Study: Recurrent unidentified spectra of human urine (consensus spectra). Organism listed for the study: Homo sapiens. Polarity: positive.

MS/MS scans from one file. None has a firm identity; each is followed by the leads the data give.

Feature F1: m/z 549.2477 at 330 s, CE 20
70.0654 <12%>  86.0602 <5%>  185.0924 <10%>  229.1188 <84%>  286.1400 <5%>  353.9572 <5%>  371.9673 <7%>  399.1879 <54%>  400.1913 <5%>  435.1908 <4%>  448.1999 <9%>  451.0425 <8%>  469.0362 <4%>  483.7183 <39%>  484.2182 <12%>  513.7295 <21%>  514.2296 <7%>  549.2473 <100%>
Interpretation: Fragments with one fitting formula: 86.0602 C4H8NO+, 70.0654 C4H8N+. Formula: undetermined. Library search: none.

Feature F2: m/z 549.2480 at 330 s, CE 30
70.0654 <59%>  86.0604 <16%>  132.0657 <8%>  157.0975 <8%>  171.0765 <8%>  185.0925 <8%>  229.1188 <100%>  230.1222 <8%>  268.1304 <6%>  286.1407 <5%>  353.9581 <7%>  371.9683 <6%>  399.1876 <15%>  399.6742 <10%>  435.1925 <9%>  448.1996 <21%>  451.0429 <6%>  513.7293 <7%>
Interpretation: Fragments with one fitting formula: 171.0765 C7H11N2O3+, 157.0975 C7H13N2O2+, 132.0657 C5H10NO3+, 86.0604 C4H8NO+, 70.0654 C4H8N+. Formula candidates: C24H41N2O10S+ 0.08. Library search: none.

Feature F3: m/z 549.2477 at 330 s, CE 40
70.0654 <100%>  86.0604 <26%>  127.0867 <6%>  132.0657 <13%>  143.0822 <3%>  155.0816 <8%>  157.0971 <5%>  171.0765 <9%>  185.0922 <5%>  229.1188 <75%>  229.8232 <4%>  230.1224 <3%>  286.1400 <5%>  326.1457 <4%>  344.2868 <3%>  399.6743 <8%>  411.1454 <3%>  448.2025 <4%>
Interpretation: Fragments with one fitting formula: 171.0765 C7H11N2O3+, 157.0971 C7H13N2O2+, 155.0816 C7H11N2O2+, 132.0657 C5H10NO3+, 127.0867 C6H11N2O+, 86.0604 C4H8NO+, 70.0654 C4H8N+. Formula: undetermined. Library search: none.

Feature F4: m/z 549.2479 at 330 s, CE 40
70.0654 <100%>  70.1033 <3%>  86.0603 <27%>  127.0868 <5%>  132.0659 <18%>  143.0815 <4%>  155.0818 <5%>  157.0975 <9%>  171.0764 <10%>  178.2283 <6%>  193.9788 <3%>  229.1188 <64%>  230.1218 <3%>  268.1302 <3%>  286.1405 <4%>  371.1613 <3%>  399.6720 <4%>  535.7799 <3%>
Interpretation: Fragments with one fitting formula: 171.0764 C7H11N2O3+, 157.0975 C7H13N2O2+, 155.0818 C7H11N2O2+, 132.0659 C5H10NO3+, 86.0603 C4H8NO+, 70.0654 C4H8N+. Formula: undetermined. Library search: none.

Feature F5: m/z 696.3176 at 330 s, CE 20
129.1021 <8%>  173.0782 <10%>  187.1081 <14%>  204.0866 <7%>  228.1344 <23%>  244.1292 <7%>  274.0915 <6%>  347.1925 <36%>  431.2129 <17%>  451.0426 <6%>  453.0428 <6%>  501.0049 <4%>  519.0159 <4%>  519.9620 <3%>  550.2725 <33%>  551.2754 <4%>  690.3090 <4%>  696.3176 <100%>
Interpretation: Fragments with one fitting formula: 129.1021 C6H13N2O+. Formula: undetermined. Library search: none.

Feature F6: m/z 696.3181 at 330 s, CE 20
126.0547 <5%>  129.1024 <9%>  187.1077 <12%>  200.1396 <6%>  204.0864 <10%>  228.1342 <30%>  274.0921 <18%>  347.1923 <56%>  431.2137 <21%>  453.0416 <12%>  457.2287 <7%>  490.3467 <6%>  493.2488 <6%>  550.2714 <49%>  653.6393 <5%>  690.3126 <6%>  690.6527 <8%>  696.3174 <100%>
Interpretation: Fragments with one fitting formula: 129.1024 C6H13N2O+, 126.0547 C6H8NO2+. Formula: undetermined. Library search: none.

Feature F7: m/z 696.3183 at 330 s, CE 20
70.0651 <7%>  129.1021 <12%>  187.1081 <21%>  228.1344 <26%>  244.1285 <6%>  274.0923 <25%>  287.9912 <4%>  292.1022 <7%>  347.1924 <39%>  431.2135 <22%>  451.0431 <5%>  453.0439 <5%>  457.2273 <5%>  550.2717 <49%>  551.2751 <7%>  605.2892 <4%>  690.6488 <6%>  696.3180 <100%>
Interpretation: Fragments with one fitting formula: 129.1021 C6H13N2O+, 70.0651 C4H8N+. Formula: undetermined. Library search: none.

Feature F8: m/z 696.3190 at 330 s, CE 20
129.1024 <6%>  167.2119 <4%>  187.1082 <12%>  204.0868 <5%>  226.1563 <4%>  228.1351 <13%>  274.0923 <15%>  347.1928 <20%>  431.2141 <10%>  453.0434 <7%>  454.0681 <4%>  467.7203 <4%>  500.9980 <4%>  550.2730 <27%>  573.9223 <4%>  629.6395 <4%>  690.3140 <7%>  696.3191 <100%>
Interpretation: Fragments with one fitting formula: 129.1024 C6H13N2O+. Formula: undetermined. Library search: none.

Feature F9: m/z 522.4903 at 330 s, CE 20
60.0445 <5%>(C2H6NO+)  70.0654 <100%>(C4H8N+)  71.0686 <4%>  102.0551 <4%>  169.0608 <3%>  178.2255 <4%>  187.1081 <30%>  188.1115 <4%>  256.0927 <4%>  375.1878 <4%>  377.6601 <3%>  410.2038 <5%>  454.2156 <8%>  454.4669 <9%>  454.7184 <3%>  466.9606 <4%>  517.9905 <4%>  518.2401 <5%>
Interpretation: Ion C33H64NO3+, likely [M+H]+ of C33H63NO3; structure open. Estimated probability 0.87.
Possible structures for C33H63NO3 [M+H]+ (probability): 0.20 CCCCCCCCCCCCCCCCCCCCCCCCCCCC(=O)N1CCCC1C(=O)O (in silico) | 0.80 something else

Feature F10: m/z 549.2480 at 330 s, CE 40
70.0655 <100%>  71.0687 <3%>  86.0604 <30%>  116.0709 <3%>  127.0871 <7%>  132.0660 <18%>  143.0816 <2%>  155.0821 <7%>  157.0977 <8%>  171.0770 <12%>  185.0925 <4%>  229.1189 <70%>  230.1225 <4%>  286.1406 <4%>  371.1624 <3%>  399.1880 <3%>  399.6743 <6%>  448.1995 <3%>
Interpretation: Fragments with one fitting formula: 171.0770 C7H11N2O3+, 157.0977 C7H13N2O2+, 155.0821 C7H11N2O2+, 132.0660 C5H10NO3+, 127.0871 C6H11N2O+, 86.0604 C4H8NO+, 70.0655 C4H8N+. Formula: undetermined. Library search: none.

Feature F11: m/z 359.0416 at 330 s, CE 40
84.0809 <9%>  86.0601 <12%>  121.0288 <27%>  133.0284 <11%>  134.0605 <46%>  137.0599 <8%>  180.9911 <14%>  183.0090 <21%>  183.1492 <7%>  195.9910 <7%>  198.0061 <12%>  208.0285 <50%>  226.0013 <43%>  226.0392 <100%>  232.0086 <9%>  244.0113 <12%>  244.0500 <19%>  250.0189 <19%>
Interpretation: Tentative composition C12H16NaO9S+. A better scan would help confirm this. Some main peaks are unassigned, so the spectrum may be mixed.

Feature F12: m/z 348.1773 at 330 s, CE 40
74.0238 <4%>(C2H4NO2+)  74.0602 <4%>  86.0968 <100%>(C5H12N+)  102.0552 <4%>  114.0665 <17%>(C4H8N3O+)  120.0657 <5%>(C4H10NO3+)  121.0288 <32%>(C7H5O2+)  134.0603 <18%>(C8H8NO+)  155.1180 <6%>(C8H15N2O+)  176.0662 <3%>  184.0970 <8%>(C9H14NO3+)  196.9543 <4%>  201.1239 <25%>(C9H17N2O3+)  208.0288 <6%>  222.0055 <3%>  224.0007 <8%>  226.0389 <11%>  233.0878 <3%>
Interpretation: Tentative composition C14H26N3O7+. A better scan would help confirm this. Estimated probability 0.80.
Possible structures for C14H25N3O7 [M+H]+ (probability): 0.11 Asp-Ile-Thr, CCC(C)C(NC(=O)C(N)CC(=O)O)C(=O)NC(C(=O)O)C(C)O | 0.07 Asp-Leu-Thr, CC(C)CC(NC(=O)C(N)CC(=O)O)C(=O)NC(C(=O)O)C(C)O | 0.06 Ile-Asp-Thr, CCC(C)C(N)C(=O)NC(CC(=O)O)C(=O)NC(C(=O)O)C(C)O | 0.76 something else

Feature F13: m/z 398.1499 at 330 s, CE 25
222.1127 <2%>  252.0181 <2%>  266.1073 <100%>(C11H16N5OS+)  398.1496 <70%>(C16H24N5O5S+ (precursor))
Interpretation: Tentatively 2-Methylthioribosyl-trans-zeatin, CSc1nc(NCC=C(C)CO)c2ncn(C3OC(CO)C(O)C3O)c2n1 or a related isomer (C16H23N5O5S, [M+H]+). Estimated probability 0.51.
Possible structures for C16H23N5O5S [M+H]+ (probability): 0.39 2-Methylthioribosyl-trans-zeatin, CSc1nc(NCC=C(C)CO)c2ncn(C3OC(CO)C(O)C3O)c2n1 | 0.61 something else

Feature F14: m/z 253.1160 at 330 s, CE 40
70.0651 <10%>(C4H8N+)  84.0808 <11%>(C5H10N+)  96.0807 <8%>(C6H10N+)  120.0808 <12%>(C8H10N+)  121.0284 <12%>(C7H5O2+)  123.0530 <10%>(C4H8N2NaO+)  124.0370 <19%>(C4H7NNaO2+)  151.0479 <100%>(C5H8N2NaO2+)  152.0320 <38%>(C5H7NNaO3+)  169.0584 <22%>(C5H10N2NaO3+)  178.2263 <10%>  180.0051 <14%>  197.0121 <14%>  198.0156 <40%>  209.0316 <9%>  225.0037 <11%>  225.1092 <17%>  227.0421 <12%>
Interpretation: [M+Na]+ of C10H18N2O4; probably valerylglutamine, CCCCC(=O)NC(CCC(N)=O)C(=O)O or a near isomer. Estimated probability 0.80.
Possible structures for C10H18N2O4 [M+Na]+ (probability): 0.16 valerylglutamine, CCCCC(=O)NC(CCC(N)=O)C(=O)O | 0.04 isovalerylglutamine, CC(C)CC(=O)NC(CCC(N)=O)C(=O)O | 0.80 something else

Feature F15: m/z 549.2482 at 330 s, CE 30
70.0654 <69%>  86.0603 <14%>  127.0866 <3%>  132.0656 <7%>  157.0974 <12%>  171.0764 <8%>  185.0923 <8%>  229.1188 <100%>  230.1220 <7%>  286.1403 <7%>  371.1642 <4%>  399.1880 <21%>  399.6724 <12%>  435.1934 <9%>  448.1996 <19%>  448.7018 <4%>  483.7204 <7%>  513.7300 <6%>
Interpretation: Fragments with one fitting formula: 171.0764 C7H11N2O3+, 157.0974 C7H13N2O2+, 132.0656 C5H10NO3+, 86.0603 C4H8NO+, 70.0654 C4H8N+. Formula: undetermined. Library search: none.

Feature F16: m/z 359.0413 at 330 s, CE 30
121.0286 <5%>(C7H5O2+)  134.0604 <11%>  181.0112 <6%>  182.0814 <6%>  183.0090 <100%>(C6H8NaO3S+)  183.0849 <12%>  189.0876 <5%>  199.0215 <22%>(C6H8NaO6+)  208.0283 <13%>  226.0013 <11%>  226.0391 <28%>  237.9879 <5%>  244.0114 <4%>  244.0491 <5%>  250.0194 <5%>  274.0313 <4%>  292.0415 <3%>  341.0825 <4%>
Interpretation: Ion C12H16NaO9S+, likely [M+Na]+ of C12H16O9S; structure open. Estimated probability 0.73.

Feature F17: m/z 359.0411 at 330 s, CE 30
70.0653 <4%>  121.0287 <6%>(C7H5O2+)  134.0605 <15%>  165.0548 <5%>(C9H9O3+)  166.0325 <30%>  178.2270 <6%>  181.0114 <5%>  183.0091 <100%>(C6H8NaO3S+)  183.0659 <5%>(C9H11O4+)  189.0873 <11%>  199.0219 <23%>(C6H8NaO6+)  208.0286 <9%>  226.0013 <13%>  226.0393 <14%>  232.0094 <4%>  250.0191 <11%>  256.0121 <4%>  359.0420 <9%>(C12H16NaO9S+ (precursor))
Interpretation: Ion C12H16NaO9S+, likely [M+Na]+ of C12H16O9S; structure open. Estimated probability 0.72.

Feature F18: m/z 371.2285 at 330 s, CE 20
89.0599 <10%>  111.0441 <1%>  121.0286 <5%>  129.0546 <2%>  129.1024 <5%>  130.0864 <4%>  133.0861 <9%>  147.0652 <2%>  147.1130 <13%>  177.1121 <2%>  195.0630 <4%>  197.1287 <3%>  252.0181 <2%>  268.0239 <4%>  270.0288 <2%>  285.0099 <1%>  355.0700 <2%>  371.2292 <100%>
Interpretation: Fragments with one fitting formula: 147.1130 C6H15N2O2+, 147.0652 C6H11O4+, 133.0861 C6H13O3+, 130.0864 C6H12NO2+, 129.1024 C6H13N2O+, 129.0546 C6H9O3+, 111.0441 C6H7O2+, 89.0599 C4H9O2+. Formula: undetermined. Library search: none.

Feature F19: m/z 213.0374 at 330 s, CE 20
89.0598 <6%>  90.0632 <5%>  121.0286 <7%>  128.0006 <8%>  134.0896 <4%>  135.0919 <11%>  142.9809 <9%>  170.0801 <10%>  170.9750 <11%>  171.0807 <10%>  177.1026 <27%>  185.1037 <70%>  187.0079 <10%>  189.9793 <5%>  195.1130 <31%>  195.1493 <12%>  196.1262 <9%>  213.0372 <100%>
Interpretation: Fragments with one fitting formula: 89.0598 C4H9O2+. Formula: undetermined. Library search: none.

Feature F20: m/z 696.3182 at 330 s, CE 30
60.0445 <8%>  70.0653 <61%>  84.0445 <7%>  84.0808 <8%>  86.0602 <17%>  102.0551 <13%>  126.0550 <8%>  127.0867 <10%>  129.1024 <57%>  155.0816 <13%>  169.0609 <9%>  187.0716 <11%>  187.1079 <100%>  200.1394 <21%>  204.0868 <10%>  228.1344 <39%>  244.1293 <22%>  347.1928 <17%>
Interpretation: Fragments with one fitting formula: 169.0609 C7H9N2O3+, 155.0816 C7H11N2O2+, 129.1024 C6H13N2O+, 127.0867 C6H11N2O+, 126.0550 C6H8NO2+, 102.0551 C4H8NO2+, 86.0602 C4H8NO+, 84.0808 C5H10N+, 84.0445 C4H6NO+, 70.0653 C4H8N+, 60.0445 C2H6NO+. Formula: undetermined. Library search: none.

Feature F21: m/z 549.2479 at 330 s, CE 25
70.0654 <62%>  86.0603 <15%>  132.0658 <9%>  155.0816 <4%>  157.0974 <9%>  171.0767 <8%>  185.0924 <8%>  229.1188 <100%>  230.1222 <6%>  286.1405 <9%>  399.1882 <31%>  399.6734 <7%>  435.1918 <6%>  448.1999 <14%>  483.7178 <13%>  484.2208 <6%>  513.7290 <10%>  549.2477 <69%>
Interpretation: Fragments with one fitting formula: 171.0767 C7H11N2O3+, 157.0974 C7H13N2O2+, 132.0658 C5H10NO3+, 86.0603 C4H8NO+, 70.0654 C4H8N+. Formula: undetermined. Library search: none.

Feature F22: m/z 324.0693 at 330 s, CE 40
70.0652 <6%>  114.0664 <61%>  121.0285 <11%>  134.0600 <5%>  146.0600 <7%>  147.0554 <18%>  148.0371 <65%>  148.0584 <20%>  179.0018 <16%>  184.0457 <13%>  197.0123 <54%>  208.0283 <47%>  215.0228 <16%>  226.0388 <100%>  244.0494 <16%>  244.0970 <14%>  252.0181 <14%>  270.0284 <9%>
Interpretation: Composition C12H15NNaO8+; not identified further. A better scan would help confirm this.

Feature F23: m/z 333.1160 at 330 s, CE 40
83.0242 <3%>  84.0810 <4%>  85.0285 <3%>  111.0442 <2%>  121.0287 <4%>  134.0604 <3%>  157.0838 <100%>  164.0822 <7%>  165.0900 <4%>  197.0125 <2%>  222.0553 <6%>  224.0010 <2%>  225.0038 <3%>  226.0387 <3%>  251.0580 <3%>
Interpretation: Mass differences fit C6H8O6 to 157.0838. Formula: undetermined. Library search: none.

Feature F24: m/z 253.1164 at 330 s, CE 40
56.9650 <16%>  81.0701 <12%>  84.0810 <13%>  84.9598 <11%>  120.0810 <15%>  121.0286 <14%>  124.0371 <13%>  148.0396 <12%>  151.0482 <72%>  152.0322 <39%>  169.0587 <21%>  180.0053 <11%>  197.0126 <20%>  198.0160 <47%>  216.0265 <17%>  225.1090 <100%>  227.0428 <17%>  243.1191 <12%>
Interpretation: Composition C10H18N2NaO4+; not identified further.

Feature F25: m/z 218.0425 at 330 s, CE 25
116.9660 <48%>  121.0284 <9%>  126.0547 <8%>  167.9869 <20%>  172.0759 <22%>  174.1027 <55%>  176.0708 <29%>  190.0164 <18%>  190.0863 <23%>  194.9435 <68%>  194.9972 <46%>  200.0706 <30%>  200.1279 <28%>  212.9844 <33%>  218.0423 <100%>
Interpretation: Fragments with one fitting formula: 126.0547 C6H8NO2+. Formula: undetermined. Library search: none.
